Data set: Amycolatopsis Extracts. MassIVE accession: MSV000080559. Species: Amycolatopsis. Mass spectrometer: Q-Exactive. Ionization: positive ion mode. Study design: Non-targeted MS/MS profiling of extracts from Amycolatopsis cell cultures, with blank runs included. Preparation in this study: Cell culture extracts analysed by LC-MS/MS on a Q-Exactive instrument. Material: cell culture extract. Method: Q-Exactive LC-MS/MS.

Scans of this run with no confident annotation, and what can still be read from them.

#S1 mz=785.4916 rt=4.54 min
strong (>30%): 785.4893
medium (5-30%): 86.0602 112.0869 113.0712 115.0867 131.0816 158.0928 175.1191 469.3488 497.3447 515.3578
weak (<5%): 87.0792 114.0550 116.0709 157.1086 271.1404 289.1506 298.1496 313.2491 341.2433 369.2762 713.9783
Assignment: Tentative composition C35H65N10O10+. Confidence 0.58.
Peak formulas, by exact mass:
- 785.4893: precursor
- 313.2491: C17H33N2O3+
- 175.1191: C6H15N4O2+
- 158.0928: C6H12N3O2+
- 157.1086: C6H13N4O+
- 131.0816: C5H11N2O2+
- 115.0867: C5H11N2O+
- 114.0550: C5H8NO2+
- 113.0712: C5H9N2O+
- 112.0869: C5H10N3+
- 86.0602: C4H8NO+

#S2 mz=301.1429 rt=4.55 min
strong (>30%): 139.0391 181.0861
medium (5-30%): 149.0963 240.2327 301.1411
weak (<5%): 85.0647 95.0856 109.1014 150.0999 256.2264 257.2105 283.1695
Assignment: Tentative composition C16H22NaO4+. This ion alone may not settle the call. Confidence 0.61.
Peak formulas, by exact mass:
- 301.1411: precursor
- 181.0861: C10H13O3+
- 149.0963: C10H13O+
- 139.0391: C7H7O3+
- 109.1014: C8H13+
- 95.0856: C7H11+

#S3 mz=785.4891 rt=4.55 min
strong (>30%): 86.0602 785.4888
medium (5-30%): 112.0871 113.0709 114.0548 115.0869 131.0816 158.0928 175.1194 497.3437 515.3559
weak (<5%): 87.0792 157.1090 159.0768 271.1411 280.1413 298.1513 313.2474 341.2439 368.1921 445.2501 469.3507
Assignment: Tentative composition C35H65N10O10+. Confidence 0.58.
Peak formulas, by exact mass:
- 785.4888: precursor
- 175.1194: C6H15N4O2+
- 158.0928: C6H12N3O2+
- 157.1090: C6H13N4O+
- 131.0816: C5H11N2O2+
- 115.0869: C5H11N2O+
- 114.0548: C5H8NO2+
- 113.0709: C5H9N2O+
- 112.0871: C5H10N3+
- 86.0602: C4H8NO+

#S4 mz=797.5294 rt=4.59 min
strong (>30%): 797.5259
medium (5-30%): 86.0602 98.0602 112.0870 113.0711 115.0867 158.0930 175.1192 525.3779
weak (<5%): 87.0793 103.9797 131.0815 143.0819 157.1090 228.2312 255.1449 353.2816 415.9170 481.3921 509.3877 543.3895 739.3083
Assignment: Tentative composition C37H69N10O9+. Confidence 0.56.
Peak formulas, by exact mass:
- 797.5259: precursor
- 353.2816: C20H37N2O3+
- 175.1192: C6H15N4O2+
- 158.0930: C6H12N3O2+
- 157.1090: C6H13N4O+
- 143.0819: C6H11N2O2+
- 131.0815: C5H11N2O2+
- 115.0867: C5H11N2O+
- 113.0711: C5H9N2O+
- 112.0870: C5H10N3+
- 98.0602: C5H8NO+
- 86.0602: C4H8NO+

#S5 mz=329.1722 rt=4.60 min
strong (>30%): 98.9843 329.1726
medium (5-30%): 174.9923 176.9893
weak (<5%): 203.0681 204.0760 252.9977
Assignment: Ranked ion formulas (unconfirmed): C13H30O7P+, score 0.22; C18H26NaO4+, score 0.08. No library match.

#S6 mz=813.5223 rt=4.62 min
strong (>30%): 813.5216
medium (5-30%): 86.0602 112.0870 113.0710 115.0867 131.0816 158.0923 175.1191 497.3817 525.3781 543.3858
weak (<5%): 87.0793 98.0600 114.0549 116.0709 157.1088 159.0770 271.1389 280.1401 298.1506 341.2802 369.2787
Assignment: Tentative composition C37H69N10O10+. Confidence 0.51.
Peak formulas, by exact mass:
- 813.5216: precursor
- 369.2787: C25H37O2+
- 341.2802: C19H37N2O3+
- 175.1191: C6H15N4O2+
- 159.0770: C6H11N2O3+
- 158.0923: C6H12N3O2+
- 157.1088: C6H13N4O+
- 131.0816: C5H11N2O2+
- 116.0709: C5H10NO2+
- 115.0867: C5H11N2O+
- 114.0549: C5H8NO2+
- 113.0710: C5H9N2O+
- 112.0870: C5H10N3+
- 98.0600: C5H8NO+
- 86.0602: C4H8NO+

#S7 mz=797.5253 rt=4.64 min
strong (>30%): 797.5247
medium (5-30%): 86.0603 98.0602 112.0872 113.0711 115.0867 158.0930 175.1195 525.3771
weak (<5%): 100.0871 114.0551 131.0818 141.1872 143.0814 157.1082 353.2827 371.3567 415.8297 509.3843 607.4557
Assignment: Tentative composition C37H69N10O9+. Confidence 0.56.
Peak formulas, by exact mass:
- 797.5247: precursor
- 175.1195: C6H15N4O2+
- 158.0930: C6H12N3O2+
- 157.1082: C6H13N4O+
- 143.0814: C6H11N2O2+
- 131.0818: C5H11N2O2+
- 115.0867: C5H11N2O+
- 114.0551: C5H8NO2+
- 113.0711: C5H9N2O+
- 112.0872: C5H10N3+
- 100.0871: C4H10N3+
- 98.0602: C5H8NO+
- 86.0603: C4H8NO+

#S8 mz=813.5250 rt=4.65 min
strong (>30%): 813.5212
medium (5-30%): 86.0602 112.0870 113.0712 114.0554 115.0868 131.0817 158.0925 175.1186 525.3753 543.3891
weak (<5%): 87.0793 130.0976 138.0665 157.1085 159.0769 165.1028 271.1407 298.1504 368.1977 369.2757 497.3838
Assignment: Tentative composition C37H69N10O10+. Confidence 0.51.
Peak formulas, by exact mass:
- 813.5212: precursor
- 368.1977: C21H26N3O3+
- 175.1186: C6H15N4O2+
- 165.1028: C9H13N2O+
- 158.0925: C6H12N3O2+
- 157.1085: C6H13N4O+
- 131.0817: C5H11N2O2+
- 115.0868: C5H11N2O+
- 114.0554: C5H8NO2+
- 113.0712: C5H9N2O+
- 112.0870: C5H10N3+
- 86.0602: C4H8NO+

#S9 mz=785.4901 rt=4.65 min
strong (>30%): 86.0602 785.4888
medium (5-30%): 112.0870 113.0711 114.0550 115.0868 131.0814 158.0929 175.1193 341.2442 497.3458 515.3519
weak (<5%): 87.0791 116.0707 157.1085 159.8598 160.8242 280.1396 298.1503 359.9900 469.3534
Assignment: Tentative composition C35H65N10O10+. Confidence 0.58.
Peak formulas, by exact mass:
- 785.4888: precursor
- 175.1193: C6H15N4O2+
- 158.0929: C6H12N3O2+
- 157.1085: C6H13N4O+
- 131.0814: C5H11N2O2+
- 116.0707: C5H10NO2+
- 115.0868: C5H11N2O+
- 114.0550: C5H8NO2+
- 113.0711: C5H9N2O+
- 112.0870: C5H10N3+
- 86.0602: C4H8NO+

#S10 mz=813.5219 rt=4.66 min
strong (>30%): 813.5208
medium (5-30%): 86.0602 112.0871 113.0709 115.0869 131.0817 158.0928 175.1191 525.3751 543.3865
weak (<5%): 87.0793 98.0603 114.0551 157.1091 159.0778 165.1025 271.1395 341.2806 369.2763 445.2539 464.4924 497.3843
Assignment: Tentative composition C37H69N10O10+. Confidence 0.51.
Peak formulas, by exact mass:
- 813.5208: precursor
- 464.4924: C30H62N3+
- 341.2806: C19H37N2O3+
- 175.1191: C6H15N4O2+
- 165.1025: C9H13N2O+
- 158.0928: C6H12N3O2+
- 157.1091: C6H13N4O+
- 131.0817: C5H11N2O2+
- 115.0869: C5H11N2O+
- 114.0551: C5H8NO2+
- 113.0709: C5H9N2O+
- 112.0871: C5H10N3+
- 98.0603: C5H8NO+
- 86.0602: C4H8NO+

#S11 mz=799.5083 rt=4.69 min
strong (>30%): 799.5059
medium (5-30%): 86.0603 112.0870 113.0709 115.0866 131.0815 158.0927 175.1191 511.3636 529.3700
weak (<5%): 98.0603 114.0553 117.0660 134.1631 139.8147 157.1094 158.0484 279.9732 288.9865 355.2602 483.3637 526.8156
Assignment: C36H67N10O10+; most likely C36H66N10O10 as [M+H]+. No structure assigned. Likely class: Carboxylic acids and derivatives. Confidence 0.85.
Peak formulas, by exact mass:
- 799.5059: precursor
- 175.1191: C6H15N4O2+
- 158.0927: C6H12N3O2+
- 157.1094: C6H13N4O+
- 131.0815: C5H11N2O2+
- 117.0660: C4H9N2O2+
- 115.0866: C5H11N2O+
- 114.0553: C5H8NO2+
- 113.0709: C5H9N2O+
- 112.0870: C5H10N3+
- 98.0603: C5H8NO+
- 86.0603: C4H8NO+
Possible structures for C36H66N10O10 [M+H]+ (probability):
- CCCCCCCCCCCCC(=O)NC(CCCN(O)C=O)C(=O)NC(CCCNC(=N)N)C(=O)N(O)CCCC1NC(=O)C(CCCN(O)C=O)NC1=O (in silico) 0.07
- CC(C)CCCCCCCCCC(=O)NC(CCCN(O)C=O)C(=O)NC(CCCNC(=N)N)C(=O)N(O)CCCC1NC(=O)C(CCCN(O)C=O)NC1=O (in silico) 0.05
- CCC(C)CCCCCCCCC(=O)NC(CCCN(O)C=O)C(=O)NC(CCCNC(=N)N)C(=O)N(O)CCCC1NC(=O)C(CCCN(O)C=O)NC1=O (in silico) 0.03
- something else 0.85

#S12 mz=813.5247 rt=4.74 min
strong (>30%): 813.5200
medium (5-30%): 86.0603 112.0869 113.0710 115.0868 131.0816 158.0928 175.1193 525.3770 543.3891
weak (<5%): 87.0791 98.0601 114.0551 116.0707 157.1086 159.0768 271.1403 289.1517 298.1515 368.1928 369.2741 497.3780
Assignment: Tentative composition C37H69N10O10+. Confidence 0.51.
Peak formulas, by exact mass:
- 813.5200: precursor
- 175.1193: C6H15N4O2+
- 159.0768: C6H11N2O3+
- 158.0928: C6H12N3O2+
- 157.1086: C6H13N4O+
- 131.0816: C5H11N2O2+
- 116.0707: C5H10NO2+
- 115.0868: C5H11N2O+
- 114.0551: C5H8NO2+
- 113.0710: C5H9N2O+
- 112.0869: C5H10N3+
- 98.0601: C5H8NO+
- 86.0603: C4H8NO+

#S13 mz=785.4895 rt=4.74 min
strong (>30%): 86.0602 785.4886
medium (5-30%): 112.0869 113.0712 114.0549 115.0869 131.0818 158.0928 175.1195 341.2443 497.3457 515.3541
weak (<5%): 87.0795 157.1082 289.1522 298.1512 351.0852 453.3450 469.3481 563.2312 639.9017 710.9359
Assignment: Tentative composition C35H65N10O10+. Confidence 0.58.
Peak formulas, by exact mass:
- 785.4886: precursor
- 175.1195: C6H15N4O2+
- 158.0928: C6H12N3O2+
- 157.1082: C6H13N4O+
- 131.0818: C5H11N2O2+
- 115.0869: C5H11N2O+
- 114.0549: C5H8NO2+
- 113.0712: C5H9N2O+
- 112.0869: C5H10N3+
- 86.0602: C4H8NO+

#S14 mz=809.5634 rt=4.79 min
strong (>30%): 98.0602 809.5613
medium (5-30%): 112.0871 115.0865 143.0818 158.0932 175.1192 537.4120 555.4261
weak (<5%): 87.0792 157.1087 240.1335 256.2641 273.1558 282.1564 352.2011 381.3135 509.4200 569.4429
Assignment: Fragments with one fitting formula: 143.0818 C6H11N2O2+, 115.0865 C5H11N2O+, 98.0602 C5H8NO+. Formula: undetermined. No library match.

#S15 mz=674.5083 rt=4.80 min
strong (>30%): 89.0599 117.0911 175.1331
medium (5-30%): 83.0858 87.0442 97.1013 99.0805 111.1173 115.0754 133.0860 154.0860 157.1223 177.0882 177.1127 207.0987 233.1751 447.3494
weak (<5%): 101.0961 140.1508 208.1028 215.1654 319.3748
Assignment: Tentatively PPG (11), CC(O)COC(C)COC(C)COC(C)COC(C)COC(C)COC(C)COC(C)COC(C)COC(C)COC(C)CO (C33H68O12, [M+NH4]+). Likely class: Organooxygen compounds. Confidence 0.52.
Peak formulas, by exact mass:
- 233.1751: C12H25O4+
- 177.1127: C8H17O4+
- 175.1331: C9H19O3+
- 157.1223: C9H17O2+
- 154.0860: C8H12NO2+
- 133.0860: C6H13O3+
- 117.0911: C6H13O2+
- 115.0754: C6H11O2+
- 111.1173: C8H15+
- 101.0961: C6H13O+
- 99.0805: C6H11O+
- 97.1013: C7H13+
- 89.0599: C4H9O2+
- 87.0442: C4H7O2+
- 83.0858: C6H11+
Possible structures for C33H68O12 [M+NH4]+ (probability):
- PPG (11), CC(O)COC(C)COC(C)COC(C)COC(C)COC(C)COC(C)COC(C)COC(C)COC(C)COC(C)CO 0.52
- something else 0.48
